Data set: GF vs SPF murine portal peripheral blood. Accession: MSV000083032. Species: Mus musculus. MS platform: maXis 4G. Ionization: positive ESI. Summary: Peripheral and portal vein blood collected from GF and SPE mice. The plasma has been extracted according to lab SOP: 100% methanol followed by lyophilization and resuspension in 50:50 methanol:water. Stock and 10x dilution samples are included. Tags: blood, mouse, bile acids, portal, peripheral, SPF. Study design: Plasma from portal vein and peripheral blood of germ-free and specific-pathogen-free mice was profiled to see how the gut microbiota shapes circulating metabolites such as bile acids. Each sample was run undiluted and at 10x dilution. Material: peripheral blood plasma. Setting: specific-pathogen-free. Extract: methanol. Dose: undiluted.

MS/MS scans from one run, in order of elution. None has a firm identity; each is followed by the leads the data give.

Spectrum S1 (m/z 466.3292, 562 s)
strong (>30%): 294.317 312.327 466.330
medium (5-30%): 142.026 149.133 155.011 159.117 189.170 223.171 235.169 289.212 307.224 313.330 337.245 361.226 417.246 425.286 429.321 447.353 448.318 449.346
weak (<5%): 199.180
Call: Probably LPE O-18:1, C23H48NO6P, as [M+H]+.
Peak assignments: m/z 466.330 C23H49NO6P+ precursor | m/z 312.327 C20H42NO+ (C3H7O5P lost) | m/z 294.317 C20H40N+ (C3H9O6P lost) | m/z 235.169 C15H23O2+ | m/z 223.171 C14H23O2+ | m/z 159.117 C12H15+ | m/z 155.011 C3H8O5P+ | m/z 149.133 C11H17+

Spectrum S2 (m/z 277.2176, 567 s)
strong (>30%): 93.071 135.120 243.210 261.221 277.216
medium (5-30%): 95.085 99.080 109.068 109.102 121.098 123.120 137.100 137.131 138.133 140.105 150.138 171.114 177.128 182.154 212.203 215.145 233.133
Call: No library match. No formula scored well. Small ions: 109.102 C8H13+, 93.071 C7H9+.

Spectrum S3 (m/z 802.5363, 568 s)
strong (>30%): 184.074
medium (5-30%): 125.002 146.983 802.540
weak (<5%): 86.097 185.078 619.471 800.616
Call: Ion formula probably C44H78NNaO8P+. Likely class: Glycerophospholipids.
Peak assignments: m/z 802.540 C44H78NNaO8P+ precursor | m/z 146.983 C2H5NaO4P+ | m/z 86.097 C5H12N+

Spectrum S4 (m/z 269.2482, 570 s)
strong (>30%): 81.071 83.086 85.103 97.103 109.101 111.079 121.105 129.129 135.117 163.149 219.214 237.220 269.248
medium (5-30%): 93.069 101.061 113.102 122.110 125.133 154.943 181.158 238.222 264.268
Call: Ion formula C17H33O2+; adduct and structure open.

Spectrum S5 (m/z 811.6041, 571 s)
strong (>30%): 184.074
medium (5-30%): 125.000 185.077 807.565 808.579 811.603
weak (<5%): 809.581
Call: Probably PC 38:4, C46H84NO8P, as [M+H]+. The selected precursor is its M+1 isotope peak.

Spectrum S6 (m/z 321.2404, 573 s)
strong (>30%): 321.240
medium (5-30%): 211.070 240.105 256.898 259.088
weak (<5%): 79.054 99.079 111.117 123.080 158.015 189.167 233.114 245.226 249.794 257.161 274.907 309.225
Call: Ion formula C18H34NaO3+; adduct and structure open. This ion alone may not settle the call.

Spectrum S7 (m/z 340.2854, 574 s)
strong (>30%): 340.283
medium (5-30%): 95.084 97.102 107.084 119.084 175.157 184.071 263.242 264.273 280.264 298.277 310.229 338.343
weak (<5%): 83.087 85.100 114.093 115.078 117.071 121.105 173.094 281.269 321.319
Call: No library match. No formula scored well. Losses from the precursor: C2H2O to 298.277. Small ions: 117.071 C9H9+, 97.102 C7H13+.

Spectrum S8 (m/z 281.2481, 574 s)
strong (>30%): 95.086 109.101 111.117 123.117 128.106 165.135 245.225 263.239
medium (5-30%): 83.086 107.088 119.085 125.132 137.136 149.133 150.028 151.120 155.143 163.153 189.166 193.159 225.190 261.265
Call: Ion formula C18H33O2+; adduct and structure open.

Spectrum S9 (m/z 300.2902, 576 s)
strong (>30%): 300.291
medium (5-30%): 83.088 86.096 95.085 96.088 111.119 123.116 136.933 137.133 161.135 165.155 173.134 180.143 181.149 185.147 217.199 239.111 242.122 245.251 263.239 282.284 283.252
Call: Ion formula C18H38NO2+; adduct and structure open.

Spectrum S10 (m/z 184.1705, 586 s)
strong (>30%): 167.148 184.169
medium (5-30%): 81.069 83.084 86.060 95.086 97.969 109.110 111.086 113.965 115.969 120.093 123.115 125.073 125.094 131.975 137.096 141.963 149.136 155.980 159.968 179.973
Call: Ion formula probably C11H22NO+. This scan alone may not settle the call.

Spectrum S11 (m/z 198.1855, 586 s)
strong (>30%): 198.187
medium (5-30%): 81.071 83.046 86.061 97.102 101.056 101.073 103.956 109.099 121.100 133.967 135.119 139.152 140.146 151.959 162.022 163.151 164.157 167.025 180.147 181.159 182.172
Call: Ion formula probably C12H24NO+.

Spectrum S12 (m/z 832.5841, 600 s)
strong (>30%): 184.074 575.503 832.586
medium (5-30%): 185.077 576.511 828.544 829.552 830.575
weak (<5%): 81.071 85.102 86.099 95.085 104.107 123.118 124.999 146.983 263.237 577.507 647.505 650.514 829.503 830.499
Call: Ion C48H83NO8P+, likely [M+H]+ of C48H82NO8P; structure open. Likely class: Glycerophospholipids.
Peak assignments: m/z 832.586 C48H83NO8P+ precursor | m/z 184.074 C5H15NO4P+

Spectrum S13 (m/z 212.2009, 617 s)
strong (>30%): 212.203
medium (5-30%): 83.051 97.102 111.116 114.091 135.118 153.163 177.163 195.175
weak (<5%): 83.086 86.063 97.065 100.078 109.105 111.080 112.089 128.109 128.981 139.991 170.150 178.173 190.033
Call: Ion formula C13H26NO+; adduct and structure open.

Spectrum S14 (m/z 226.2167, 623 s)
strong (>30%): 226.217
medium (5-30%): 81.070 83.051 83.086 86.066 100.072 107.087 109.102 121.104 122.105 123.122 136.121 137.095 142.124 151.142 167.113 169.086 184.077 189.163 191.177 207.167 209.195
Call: Ion formula probably C14H28NO+.

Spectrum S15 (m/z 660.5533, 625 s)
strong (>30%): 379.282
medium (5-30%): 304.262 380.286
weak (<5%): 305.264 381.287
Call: Ion formula probably C39H75NNaO5+. This ion alone may not settle the call.
Peak assignments: m/z 379.282 C21H40NaO4+ | m/z 304.262 C18H35NNaO+
